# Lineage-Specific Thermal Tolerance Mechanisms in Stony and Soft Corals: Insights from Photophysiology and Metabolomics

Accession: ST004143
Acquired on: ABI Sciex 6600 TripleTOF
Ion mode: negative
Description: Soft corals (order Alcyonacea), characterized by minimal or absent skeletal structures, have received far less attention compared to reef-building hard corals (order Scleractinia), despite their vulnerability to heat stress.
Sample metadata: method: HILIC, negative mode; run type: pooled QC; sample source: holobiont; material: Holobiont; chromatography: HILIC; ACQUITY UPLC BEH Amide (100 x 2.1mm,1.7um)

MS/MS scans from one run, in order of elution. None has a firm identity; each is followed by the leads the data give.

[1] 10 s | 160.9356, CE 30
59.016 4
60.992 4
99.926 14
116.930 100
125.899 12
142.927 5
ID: Reads as inorganic or metal-containing ion. The spectrum may be mixed.

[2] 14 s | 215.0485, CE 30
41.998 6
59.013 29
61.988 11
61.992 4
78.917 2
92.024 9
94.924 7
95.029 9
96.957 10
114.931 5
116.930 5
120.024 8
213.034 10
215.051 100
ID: Tentative formulas, best first: C8H11N2O3S- 0.82. Under C8H11N2O3S-: main product ions: 59.013 C2H3O2-, 41.998 CNO-. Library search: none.

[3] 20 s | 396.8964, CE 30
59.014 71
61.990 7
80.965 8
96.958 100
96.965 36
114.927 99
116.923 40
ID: Reads as inorganic or metal-containing ion.

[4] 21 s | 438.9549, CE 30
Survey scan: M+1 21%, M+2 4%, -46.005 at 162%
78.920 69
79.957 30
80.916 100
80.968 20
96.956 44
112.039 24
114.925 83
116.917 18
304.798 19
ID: Reads as inorganic or metal-containing ion.

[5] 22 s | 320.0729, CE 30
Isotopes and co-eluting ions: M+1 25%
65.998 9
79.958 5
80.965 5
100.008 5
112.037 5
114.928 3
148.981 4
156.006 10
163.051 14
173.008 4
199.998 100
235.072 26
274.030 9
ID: Tentative formulas, best first: C11H18N3O4S2- 0.22. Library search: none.

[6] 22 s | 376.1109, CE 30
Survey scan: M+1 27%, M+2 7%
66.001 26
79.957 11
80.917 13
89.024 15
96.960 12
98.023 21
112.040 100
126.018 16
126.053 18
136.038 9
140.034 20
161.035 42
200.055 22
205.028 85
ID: Fragments with one fitting formula: 89.024 C3H5O3-. Tentative formulas, best first: C15H20F2N3O4S- 0.46. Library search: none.

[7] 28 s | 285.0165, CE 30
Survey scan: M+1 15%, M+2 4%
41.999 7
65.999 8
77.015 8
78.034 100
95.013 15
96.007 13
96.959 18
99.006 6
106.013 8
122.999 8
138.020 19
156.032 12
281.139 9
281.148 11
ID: Tentative formulas, best first: C10H9N2O6S- 0.24. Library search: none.

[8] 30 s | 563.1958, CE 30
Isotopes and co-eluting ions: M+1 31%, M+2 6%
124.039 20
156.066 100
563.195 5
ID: Tentative formulas, best first: C18H36N4O14P- 0.16. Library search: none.

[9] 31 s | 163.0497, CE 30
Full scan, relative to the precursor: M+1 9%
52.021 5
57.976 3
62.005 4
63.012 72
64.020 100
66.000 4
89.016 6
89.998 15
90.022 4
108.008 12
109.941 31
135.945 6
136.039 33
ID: Precursor loses HCN to 136.039. Tentative formulas, best first: C8H7N2O2- 0.89; C6H6F3N2- 0.10. Top candidate: [M-H]- of C8H8N2O2. Under C8H7N2O2-: peaks explained: 136.039 C7H6NO2-, 64.020 C4H2N-, 52.021 C3H2N-. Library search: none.

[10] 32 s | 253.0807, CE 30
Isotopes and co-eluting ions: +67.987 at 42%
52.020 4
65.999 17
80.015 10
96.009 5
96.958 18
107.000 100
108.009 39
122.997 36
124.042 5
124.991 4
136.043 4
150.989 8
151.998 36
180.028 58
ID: Fragments with one fitting formula: 80.015 C4H2NO-. Tentative formulas, best first: C11H13N2O5- 0.39. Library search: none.

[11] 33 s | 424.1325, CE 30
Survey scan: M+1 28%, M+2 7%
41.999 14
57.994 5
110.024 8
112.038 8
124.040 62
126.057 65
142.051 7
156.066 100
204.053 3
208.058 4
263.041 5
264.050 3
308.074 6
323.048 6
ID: Tentative formulas, best first: C22H22N3O4S- 0.31. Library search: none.

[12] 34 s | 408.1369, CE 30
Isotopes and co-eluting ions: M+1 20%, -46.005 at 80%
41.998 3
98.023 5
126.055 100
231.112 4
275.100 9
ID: Tentative composition C18H22N3O8-.
Peaks:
  98.023: C4H4NO2-
  126.055: C6H8NO2-

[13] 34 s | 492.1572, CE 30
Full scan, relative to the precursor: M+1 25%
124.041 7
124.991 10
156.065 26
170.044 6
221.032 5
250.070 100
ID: Tentative formulas, best first: C20H32NO9P2- 0.22. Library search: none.

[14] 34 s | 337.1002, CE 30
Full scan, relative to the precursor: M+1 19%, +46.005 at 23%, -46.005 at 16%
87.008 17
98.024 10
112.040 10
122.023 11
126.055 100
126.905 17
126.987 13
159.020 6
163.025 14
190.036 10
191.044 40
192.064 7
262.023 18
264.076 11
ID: Tentative composition C15H17N2O7-.
Peaks:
  87.008: C3H3O3-
  98.024: C4H4NO2-
  112.040: C5H6NO2-
  122.023: C6H4NO2-
  126.055: C6H8NO2-
  126.987: CH3O7-
  163.025: C5H7O6-
  190.036: C6H8NO6-

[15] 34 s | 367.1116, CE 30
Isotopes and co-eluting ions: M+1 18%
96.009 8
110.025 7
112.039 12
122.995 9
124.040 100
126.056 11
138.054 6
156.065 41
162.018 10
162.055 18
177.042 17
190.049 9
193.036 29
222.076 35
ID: Reads as metal adduct ion.

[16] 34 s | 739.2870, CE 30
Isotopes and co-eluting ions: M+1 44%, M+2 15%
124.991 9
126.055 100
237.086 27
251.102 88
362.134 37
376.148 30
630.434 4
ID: Tentative formulas, best first: C40H44N4O8P- 0.09. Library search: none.

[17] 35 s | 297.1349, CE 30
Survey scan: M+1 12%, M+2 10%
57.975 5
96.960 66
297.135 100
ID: Likely formula C12H26O6S ([M-H]-, ion C12H25O6S-). Likely class: Organic sulfuric acids and derivatives. This scan alone may not settle the call.
Peaks:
  96.960: HO4S-
  297.135: precursor

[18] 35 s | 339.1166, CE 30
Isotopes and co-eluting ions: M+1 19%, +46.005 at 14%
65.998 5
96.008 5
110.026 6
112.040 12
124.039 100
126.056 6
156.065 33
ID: Tentative composition C15H19N2O7-.
Peaks:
  65.998: C3NO-
  96.008: C4H2NO2-
  110.026: C5H4NO2-
  112.040: C5H6NO2-
  124.039: C6H6NO2-
  126.056: C6H8NO2-
  156.065: C7H10NO3-

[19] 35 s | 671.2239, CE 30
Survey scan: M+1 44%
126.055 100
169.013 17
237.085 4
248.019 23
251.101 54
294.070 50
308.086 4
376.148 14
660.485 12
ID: Tentative formulas, best first: C24H39N4O18- 0.25. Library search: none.

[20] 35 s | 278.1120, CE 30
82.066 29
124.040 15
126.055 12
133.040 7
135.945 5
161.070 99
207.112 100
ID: Tentative formulas, best first: C13H16N3O4- 0.19. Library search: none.

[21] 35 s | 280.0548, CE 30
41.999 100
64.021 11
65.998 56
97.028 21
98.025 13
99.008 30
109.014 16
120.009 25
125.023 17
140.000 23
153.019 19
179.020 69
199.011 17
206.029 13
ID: Tentative formulas, best first: C11H10N3O6- 0.11. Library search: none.

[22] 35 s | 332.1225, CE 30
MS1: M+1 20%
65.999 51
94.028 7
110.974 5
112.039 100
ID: Tentative composition C16H18N3O5-.
Peaks:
  65.999: C3NO-
  94.028: C5H4NO-
  112.039: C5H6NO2-

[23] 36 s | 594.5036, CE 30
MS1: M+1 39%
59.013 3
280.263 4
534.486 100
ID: Tentative composition C36H68NO5-.
Peaks:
  280.263: C18H34NO-
  534.486: C34H64NO3-

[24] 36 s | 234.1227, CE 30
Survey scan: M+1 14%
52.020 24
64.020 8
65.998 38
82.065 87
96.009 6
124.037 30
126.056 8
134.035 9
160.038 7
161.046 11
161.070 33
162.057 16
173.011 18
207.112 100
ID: Likely formula C12H17N3O2 ([M-H]-, ion C12H16N3O2-). This scan alone may not settle the call.
Peaks:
  52.020: C3H2N-
  64.020: C4H2N-
  65.998: C3NO-
  82.065: C5H8N-
  96.009: C4H2NO2-
  126.056: C6H8NO2-
  134.035: C6H4N3O-
  161.070: C9H9N2O-
  162.057: C9H8NO2-
  207.112: C11H15N2O2-

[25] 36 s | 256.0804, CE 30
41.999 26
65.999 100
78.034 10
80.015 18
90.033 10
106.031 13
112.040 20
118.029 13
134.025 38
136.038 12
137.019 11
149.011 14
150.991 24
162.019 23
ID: Likely formula C11H15NO6 ([M-H]-, ion C11H14NO6-).
Peaks:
  41.999: CNO-
  65.999: C3NO-
  78.034: C5H4N-
  80.015: C4H2NO-
  90.033: C6H4N-
  106.031: C6H4NO-
  112.040: C5H6NO2-
  118.029: C7H4NO-
  134.025: C7H4NO2-

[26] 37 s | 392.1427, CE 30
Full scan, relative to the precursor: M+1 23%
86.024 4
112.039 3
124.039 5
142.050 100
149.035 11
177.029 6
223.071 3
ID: Tentative formulas, best first: C18H22N3O7- 0.15. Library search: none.

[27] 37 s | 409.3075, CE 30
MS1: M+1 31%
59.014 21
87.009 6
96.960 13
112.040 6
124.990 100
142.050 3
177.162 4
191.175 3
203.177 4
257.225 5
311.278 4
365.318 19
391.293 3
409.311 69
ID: Composition C28H41O2-; not identified further.

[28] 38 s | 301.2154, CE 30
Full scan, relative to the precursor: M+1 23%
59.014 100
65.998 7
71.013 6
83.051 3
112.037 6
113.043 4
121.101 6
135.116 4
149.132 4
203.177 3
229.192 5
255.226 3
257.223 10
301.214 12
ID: A weak lead: FA 20:5, C20H30O2, [M-H]-.
Peaks:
  59.014: C2H3O2-
  71.013: C3H3O2-
  121.101: C9H13-
  301.214: precursor

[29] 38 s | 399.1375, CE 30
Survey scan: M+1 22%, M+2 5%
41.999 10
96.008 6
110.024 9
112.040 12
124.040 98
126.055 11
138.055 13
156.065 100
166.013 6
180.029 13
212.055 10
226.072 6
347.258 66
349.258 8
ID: Probably not a sample metabolite as such: magnesium adduct ion, MgC16H25NO9-.
